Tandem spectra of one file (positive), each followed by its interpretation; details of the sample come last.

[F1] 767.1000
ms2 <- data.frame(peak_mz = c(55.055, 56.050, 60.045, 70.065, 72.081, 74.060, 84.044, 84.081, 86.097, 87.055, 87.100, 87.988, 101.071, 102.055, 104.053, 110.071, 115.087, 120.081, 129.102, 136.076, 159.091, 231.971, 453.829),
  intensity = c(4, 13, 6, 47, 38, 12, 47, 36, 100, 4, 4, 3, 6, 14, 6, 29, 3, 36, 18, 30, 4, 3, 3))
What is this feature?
Fragments with one fitting formula: 129.102 C6H13N2O+, 120.081 C8H10N+, 110.071 C5H8N3+, 102.055 C4H8NO2+, 101.071 C4H9N2O+, 86.097 C5H12N+, 84.081 C5H10N+, 84.044 C4H6NO+, 74.060 C3H8NO+, 72.081 C4H10N+, 70.065 C4H8N+, 60.045 C2H6NO+, 56.050 C3H6N+. Possible markers: 120.081 (phenylalanine immonium), 110.071 (histidine immonium), 86.097 (leucine or isoleucine immonium). No formula scored well. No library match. It comes off at 4.8 min.

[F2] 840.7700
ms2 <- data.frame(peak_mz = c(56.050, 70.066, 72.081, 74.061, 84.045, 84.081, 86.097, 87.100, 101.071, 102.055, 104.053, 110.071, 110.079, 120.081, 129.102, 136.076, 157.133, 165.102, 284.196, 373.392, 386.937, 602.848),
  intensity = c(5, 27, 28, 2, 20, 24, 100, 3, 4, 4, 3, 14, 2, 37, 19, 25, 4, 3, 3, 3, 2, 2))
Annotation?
Fragments with one fitting formula: 136.076 C8H10NO+, 129.102 C6H13N2O+, 120.081 C8H10N+, 110.071 C5H8N3+, 86.097 C5H12N+, 84.081 C5H10N+, 84.045 C4H6NO+, 72.081 C4H10N+, 70.066 C4H8N+. Possible markers: 136.076 (tyrosine immonium), 120.081 (phenylalanine immonium), 86.097 (leucine or isoleucine immonium). No formula scored well. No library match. It comes off at 5.0 min.

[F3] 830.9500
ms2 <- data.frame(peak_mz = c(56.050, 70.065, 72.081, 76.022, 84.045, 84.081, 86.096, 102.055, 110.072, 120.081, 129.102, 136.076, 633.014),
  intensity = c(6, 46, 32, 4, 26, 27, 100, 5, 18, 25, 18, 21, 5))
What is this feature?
Fragments with one fitting formula: 136.076 C8H10NO+, 120.081 C8H10N+, 110.072 C5H8N3+, 102.055 C4H8NO2+, 86.096 C5H12N+, 84.081 C5H10N+, 84.045 C4H6NO+, 72.081 C4H10N+, 70.065 C4H8N+, 56.050 C3H6N+. Possible markers: 136.076 (tyrosine immonium), 120.081 (phenylalanine immonium), 110.072 (histidine immonium). No formula scored well. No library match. It comes off at 5.3 min.

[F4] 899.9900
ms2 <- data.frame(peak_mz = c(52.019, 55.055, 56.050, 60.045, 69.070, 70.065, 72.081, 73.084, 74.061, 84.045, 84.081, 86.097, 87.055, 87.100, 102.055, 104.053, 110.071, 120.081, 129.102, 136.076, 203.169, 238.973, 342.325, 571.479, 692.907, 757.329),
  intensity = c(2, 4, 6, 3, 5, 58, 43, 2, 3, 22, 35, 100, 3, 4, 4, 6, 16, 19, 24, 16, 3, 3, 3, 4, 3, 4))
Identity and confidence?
Fragments with one fitting formula: 136.076 C8H10NO+, 120.081 C8H10N+, 110.071 C5H8N3+, 86.097 C5H12N+, 84.081 C5H10N+, 84.045 C4H6NO+, 72.081 C4H10N+, 70.065 C4H8N+, 69.070 C5H9+, 56.050 C3H6N+. Possible markers: 136.076 (tyrosine immonium), 120.081 (phenylalanine immonium), 110.071 (histidine immonium). No formula scored well. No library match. It comes off at 5.6 min.

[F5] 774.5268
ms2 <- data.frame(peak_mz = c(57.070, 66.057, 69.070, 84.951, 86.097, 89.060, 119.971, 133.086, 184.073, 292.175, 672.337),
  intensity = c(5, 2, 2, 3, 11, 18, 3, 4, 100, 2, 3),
  ion = c("C4H9+", NA, NA, NA, "C5H12N+", NA, NA, NA, "C5H15NO4P+", NA, NA))
Annotation?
Likely formula C41H76NO10P ([M+H]+, ion C41H77NO10P+). It comes off at 8.1 min.

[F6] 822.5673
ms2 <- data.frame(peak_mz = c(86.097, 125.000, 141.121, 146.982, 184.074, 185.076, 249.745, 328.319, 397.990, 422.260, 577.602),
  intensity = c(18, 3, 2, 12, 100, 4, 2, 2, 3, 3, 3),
  ion = c("C5H12N+", NA, NA, NA, "C5H15NO4P+", NA, NA, NA, NA, NA, NA))
Which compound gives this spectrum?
Likely the lipid PC 38:6;O (C46H80NO9P, [M+H]+). It comes off at 8.8 min.

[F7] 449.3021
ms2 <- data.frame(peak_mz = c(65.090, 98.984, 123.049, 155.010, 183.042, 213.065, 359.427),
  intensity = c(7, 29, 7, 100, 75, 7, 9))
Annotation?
Candidate ion formulas, none certain: C23H46O6P+ 0.58. The first would be C23H45O6P as [M+H]+. Under C23H46O6P+: fragments: 183.042 C5H12O5P+, 155.010 C3H8O5P+, 98.984 H4O4P+. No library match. It comes off at 9.2 min.

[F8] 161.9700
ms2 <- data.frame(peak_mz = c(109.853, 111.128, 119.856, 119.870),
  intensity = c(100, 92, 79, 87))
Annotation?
Likely inorganic or metal-containing ion. It comes off at 10.8 min.

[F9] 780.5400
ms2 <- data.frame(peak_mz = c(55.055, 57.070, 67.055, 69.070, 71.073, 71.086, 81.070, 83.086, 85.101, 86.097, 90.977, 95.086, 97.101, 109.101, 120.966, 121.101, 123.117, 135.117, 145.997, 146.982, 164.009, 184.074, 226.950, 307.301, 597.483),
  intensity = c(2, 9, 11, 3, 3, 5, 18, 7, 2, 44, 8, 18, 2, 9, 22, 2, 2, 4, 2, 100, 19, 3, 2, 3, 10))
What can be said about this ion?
Fragments with one fitting formula: 109.101 C8H13+, 95.086 C7H11+, 86.097 C5H12N+, 83.086 C6H11+, 81.070 C6H9+, 67.055 C5H7+, 57.070 C4H9+. No formula scored well. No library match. It comes off at 11.8 min.

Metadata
Source: Mus musculus
Instrument: Q Exactive
Preparation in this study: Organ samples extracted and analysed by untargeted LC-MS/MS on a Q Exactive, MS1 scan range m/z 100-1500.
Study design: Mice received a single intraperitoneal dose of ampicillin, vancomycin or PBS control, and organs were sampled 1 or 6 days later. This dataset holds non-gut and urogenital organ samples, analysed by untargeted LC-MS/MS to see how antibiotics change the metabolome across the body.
Material: lung
Sex: female
Data set: ABX 3D Mouse Plates 22-28
